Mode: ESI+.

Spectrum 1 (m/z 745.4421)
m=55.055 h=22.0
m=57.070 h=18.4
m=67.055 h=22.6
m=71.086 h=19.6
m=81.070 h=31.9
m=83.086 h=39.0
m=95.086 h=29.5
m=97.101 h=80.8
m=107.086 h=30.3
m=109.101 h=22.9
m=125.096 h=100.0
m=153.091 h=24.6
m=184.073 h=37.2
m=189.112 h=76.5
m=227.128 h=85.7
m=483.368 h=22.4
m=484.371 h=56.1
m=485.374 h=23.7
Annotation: Tentative formulas, best first: C42H66O9P+ 0.15. Low-mass fragments fit 109.101 C8H13+, 107.086 C8H11+, 97.101 C7H13+, 95.086 C7H11+, 83.086 C6H11+, 81.070 C6H9+, 71.086 C5H11+, 67.055 C5H7+, 57.070 C4H9+, 55.055 C4H7+. Retention 5.2 min.

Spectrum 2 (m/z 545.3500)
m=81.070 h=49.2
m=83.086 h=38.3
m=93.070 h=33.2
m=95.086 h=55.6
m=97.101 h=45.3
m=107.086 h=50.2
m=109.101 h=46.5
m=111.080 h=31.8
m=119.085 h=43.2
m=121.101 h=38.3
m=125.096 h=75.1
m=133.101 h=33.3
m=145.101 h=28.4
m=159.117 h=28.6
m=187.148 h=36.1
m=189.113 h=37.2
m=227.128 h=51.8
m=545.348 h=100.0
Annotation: Tentative formulas, best first: C29H53O7S+ 0.21. Low-mass fragments fit 159.117 C12H15+, 145.101 C11H13+, 119.085 C9H11+, 109.101 C8H13+, 107.086 C8H11+, 97.101 C7H13+, 95.086 C7H11+, 93.070 C7H9+, 83.086 C6H11+, 81.070 C6H9+. Retention 5.2 min.

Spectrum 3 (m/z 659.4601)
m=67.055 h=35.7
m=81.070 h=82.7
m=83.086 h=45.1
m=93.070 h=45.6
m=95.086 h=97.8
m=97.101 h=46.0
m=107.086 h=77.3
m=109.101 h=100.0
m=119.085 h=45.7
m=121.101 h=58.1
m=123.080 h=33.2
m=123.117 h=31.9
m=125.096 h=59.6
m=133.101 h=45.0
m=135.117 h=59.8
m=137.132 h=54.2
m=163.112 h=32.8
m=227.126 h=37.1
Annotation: Low-mass fragments fit 137.132 C10H17+, 123.117 C9H15+, 119.085 C9H11+, 109.101 C8H13+, 107.086 C8H11+, 97.101 C7H13+, 95.086 C7H11+, 93.070 C7H9+, 83.086 C6H11+, 81.070 C6H9+, 67.055 C5H7+. Retention 5.2 min.

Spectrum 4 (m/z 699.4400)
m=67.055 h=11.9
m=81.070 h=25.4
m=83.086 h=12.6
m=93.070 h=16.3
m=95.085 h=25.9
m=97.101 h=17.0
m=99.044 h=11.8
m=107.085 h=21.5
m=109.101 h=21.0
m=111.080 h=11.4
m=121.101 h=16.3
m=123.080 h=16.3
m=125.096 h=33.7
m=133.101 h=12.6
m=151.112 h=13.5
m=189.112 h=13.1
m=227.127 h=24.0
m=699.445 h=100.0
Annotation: Low-mass fragments fit 109.101 C8H13+, 107.085 C8H11+, 97.101 C7H13+, 95.085 C7H11+, 93.070 C7H9+, 83.086 C6H11+, 81.070 C6H9+, 67.055 C5H7+. Retention 5.2 min.

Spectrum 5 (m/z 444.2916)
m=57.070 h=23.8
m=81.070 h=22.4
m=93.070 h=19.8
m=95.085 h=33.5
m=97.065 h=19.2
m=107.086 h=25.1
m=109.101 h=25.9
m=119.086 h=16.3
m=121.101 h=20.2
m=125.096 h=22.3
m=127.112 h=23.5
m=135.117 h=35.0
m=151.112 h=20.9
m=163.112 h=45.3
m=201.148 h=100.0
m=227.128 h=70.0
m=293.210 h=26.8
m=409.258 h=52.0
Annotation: Low-mass fragments fit 119.086 C9H11+, 109.101 C8H13+, 107.086 C8H11+, 95.085 C7H11+, 93.070 C7H9+, 81.070 C6H9+, 57.070 C4H9+. Retention 5.2 min.

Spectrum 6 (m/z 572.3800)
m=59.050 h=53.1 C3H7O+
m=67.055 h=33.7 C5H7+
m=81.070 h=62.9 C6H9+
m=83.086 h=34.3 C6H11+
m=93.070 h=50.2 C7H9+
m=95.086 h=59.1 C7H11+
m=97.101 h=56.9 C7H13+
m=107.086 h=54.1 C8H11+
m=109.101 h=58.3 C8H13+
m=121.101 h=34.5
m=123.080 h=35.9
m=125.096 h=100.0
m=133.101 h=34.4
m=151.112 h=41.0 C10H15O+
m=189.112 h=57.1 C9H17O4+
m=227.128 h=85.2 C12H19O4+
m=245.138 h=48.4 C12H21O5+
m=275.200 h=51.2 C18H27O2+
Annotation: Ion C30H54NO9+, likely [M+NH4]+ of C30H50O9; structure open. This scan alone may not settle the call. Confidence 0.73. Retention 5.2 min.

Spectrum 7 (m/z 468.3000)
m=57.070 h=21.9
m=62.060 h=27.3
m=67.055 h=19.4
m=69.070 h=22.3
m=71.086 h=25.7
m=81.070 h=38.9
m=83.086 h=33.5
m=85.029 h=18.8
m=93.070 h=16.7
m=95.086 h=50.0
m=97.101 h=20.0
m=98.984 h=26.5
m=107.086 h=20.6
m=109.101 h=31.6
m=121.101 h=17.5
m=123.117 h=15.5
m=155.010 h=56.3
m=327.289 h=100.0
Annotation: Low-mass fragments fit 123.117 C9H15+, 109.101 C8H13+, 107.086 C8H11+, 97.101 C7H13+, 95.086 C7H11+, 93.070 C7H9+, 85.029 C4H5O2+, 83.086 C6H11+, 81.070 C6H9+, 71.086 C5H11+, 69.070 C5H9+, 67.055 C5H7+, 62.060 C2H8NO+, 57.070 C4H9+. Retention 5.2 min.

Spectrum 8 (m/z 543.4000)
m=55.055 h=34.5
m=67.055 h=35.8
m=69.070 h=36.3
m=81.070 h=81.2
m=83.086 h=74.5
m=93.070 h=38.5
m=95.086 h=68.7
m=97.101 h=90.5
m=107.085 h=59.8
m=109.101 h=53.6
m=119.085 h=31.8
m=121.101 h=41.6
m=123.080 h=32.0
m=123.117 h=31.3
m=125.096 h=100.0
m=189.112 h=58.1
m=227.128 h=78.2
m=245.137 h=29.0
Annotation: Tentative formulas, best first: C29H55N2O7+ 0.16. Low-mass fragments fit 123.117 C9H15+, 119.085 C9H11+, 109.101 C8H13+, 107.085 C8H11+, 97.101 C7H13+, 95.086 C7H11+, 93.070 C7H9+, 83.086 C6H11+, 81.070 C6H9+, 69.070 C5H9+, 67.055 C5H7+, 55.055 C4H7+. Retention 5.2 min.

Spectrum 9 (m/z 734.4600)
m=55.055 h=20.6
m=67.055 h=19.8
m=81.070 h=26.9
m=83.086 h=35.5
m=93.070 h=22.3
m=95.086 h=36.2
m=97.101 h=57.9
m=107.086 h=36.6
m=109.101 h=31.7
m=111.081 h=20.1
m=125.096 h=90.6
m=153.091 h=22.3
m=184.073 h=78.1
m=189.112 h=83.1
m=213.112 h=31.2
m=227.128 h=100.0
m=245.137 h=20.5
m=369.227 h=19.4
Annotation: Tentative formulas, best first: C37H69NO11P+ 0.15. Low-mass fragments fit 109.101 C8H13+, 107.086 C8H11+, 97.101 C7H13+, 95.086 C7H11+, 93.070 C7H9+, 83.086 C6H11+, 81.070 C6H9+, 67.055 C5H7+, 55.055 C4H7+. Retention 5.2 min.

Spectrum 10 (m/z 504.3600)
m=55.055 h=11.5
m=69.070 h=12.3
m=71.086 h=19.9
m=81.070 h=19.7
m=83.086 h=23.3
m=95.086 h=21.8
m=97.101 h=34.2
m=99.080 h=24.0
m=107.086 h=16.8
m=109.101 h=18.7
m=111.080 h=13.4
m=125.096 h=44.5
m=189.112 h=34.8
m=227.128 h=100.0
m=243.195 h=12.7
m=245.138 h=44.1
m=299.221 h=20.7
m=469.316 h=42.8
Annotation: Low-mass fragments fit 109.101 C8H13+, 107.086 C8H11+, 97.101 C7H13+, 95.086 C7H11+, 83.086 C6H11+, 81.070 C6H9+, 71.086 C5H11+, 69.070 C5H9+, 55.055 C4H7+. Retention 5.2 min.

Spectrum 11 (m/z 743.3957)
m=55.055 h=13.7 C4H7+
m=57.070 h=26.7 C4H9+
m=67.055 h=14.0 C5H7+
m=69.070 h=9.6 C5H9+
m=71.086 h=24.3 C5H11+
m=81.070 h=20.6 C6H9+
m=83.086 h=28.1 C6H11+
m=85.101 h=15.5 C6H13+
m=95.085 h=25.4 C7H11+
m=97.101 h=64.8 C7H13+
m=107.085 h=16.2 C8H11+
m=109.101 h=15.2 C8H13+
m=125.096 h=73.5
m=171.102 h=8.9 C9H15O3+
m=189.112 h=47.2 C9H17O4+
m=227.128 h=28.5 C12H19O4+
m=483.368 h=100.0 C28H51O6+
m=484.371 h=10.3
Annotation: A weak lead: PI 25:1;O2, C34H63O15P, [M+H]+. Confidence 0.65. Retention 5.2 min.

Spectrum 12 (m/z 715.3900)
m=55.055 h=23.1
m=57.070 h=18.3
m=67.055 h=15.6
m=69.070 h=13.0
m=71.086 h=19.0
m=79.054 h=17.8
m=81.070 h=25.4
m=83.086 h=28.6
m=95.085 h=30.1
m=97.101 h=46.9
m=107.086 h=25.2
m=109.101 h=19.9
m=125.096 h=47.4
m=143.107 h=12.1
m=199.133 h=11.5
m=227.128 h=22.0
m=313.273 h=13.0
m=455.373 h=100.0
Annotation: Tentative formulas, best first: C36H59O14+ 0.21. Low-mass fragments fit 109.101 C8H13+, 107.086 C8H11+, 97.101 C7H13+, 95.085 C7H11+, 83.086 C6H11+, 81.070 C6H9+, 79.054 C6H7+, 71.086 C5H11+, 69.070 C5H9+, 67.055 C5H7+, 57.070 C4H9+, 55.055 C4H7+. Retention 5.2 min.

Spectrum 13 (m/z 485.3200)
m=55.055 h=43.0 C4H7+
m=67.055 h=40.2 C5H7+
m=69.070 h=45.0 C5H9+
m=71.086 h=71.3 C5H11+
m=81.070 h=89.2 C6H9+
m=83.086 h=92.1 C6H11+
m=93.070 h=55.0 C7H9+
m=95.086 h=93.7 C7H11+
m=97.101 h=80.3 C7H13+
m=99.080 h=59.5 C6H11O+
m=107.086 h=65.4 C8H11+
m=109.101 h=63.2 C8H13+
m=111.080 h=54.5 C7H11O+
m=121.101 h=63.6
m=125.096 h=100.0
m=161.133 h=47.9 C12H17+
m=189.112 h=43.8 C9H17O4+
m=213.112 h=41.0 C11H17O4+
Annotation: Tentative composition C28H46NaO5+. Another ion of the same compound would help confirm this. Confidence 0.60. Retention 5.2 min.

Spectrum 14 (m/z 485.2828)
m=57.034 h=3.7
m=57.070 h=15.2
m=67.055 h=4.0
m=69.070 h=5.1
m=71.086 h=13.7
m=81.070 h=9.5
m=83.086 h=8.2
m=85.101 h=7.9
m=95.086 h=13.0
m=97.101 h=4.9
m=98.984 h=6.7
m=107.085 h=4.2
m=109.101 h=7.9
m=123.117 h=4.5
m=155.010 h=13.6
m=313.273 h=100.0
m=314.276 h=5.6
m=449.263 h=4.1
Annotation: Low-mass fragments fit 109.101 C8H13+, 95.086 C7H11+, 85.101 C6H13+, 83.086 C6H11+, 81.070 C6H9+, 71.086 C5H11+, 69.070 C5H9+, 57.070 C4H9+. Retention 5.2 min.

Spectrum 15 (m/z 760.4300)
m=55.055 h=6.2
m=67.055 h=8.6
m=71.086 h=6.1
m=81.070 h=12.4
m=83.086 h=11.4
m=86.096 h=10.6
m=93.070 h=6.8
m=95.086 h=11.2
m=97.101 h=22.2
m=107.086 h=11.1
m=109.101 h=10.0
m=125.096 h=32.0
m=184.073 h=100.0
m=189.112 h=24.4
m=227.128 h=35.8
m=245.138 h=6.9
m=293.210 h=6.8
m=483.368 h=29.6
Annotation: Low-mass fragments fit 109.101 C8H13+, 107.086 C8H11+, 97.101 C7H13+, 95.086 C7H11+, 93.070 C7H9+, 86.096 C5H12N+, 83.086 C6H11+, 81.070 C6H9+, 71.086 C5H11+, 67.055 C5H7+, 55.055 C4H7+. Retention 5.2 min.

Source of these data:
Organism or sample type: Homo sapiens
MS platform: Q Exactive
Clinical group: healthy
Material: feces
Extract: ethanol-water (9:1)
Method: C18 positive ESI, Q Exactive
Study: Amerindians UrbanizationGradient
Keywords: feces, urine, skin, urban
